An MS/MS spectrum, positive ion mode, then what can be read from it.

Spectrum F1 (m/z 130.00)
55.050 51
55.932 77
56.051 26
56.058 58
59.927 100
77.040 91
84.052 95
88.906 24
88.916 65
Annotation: Reads as inorganic or metal-containing ion. This scan alone may not settle the call. Retention time: 230 s.

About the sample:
Organism or sample type: Mus musculus
MS platform: ABI Sciex 5600 TripleTOF
Study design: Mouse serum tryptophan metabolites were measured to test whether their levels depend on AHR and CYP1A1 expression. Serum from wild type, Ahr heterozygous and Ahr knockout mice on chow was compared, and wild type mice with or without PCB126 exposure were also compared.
This injection: treatment: untreated control; material: serum; genotype: wild type; chromatography: Reversed phase; ACQUITY UPLC BEH C18 (100 x 2.1mm,1.7um)
Title: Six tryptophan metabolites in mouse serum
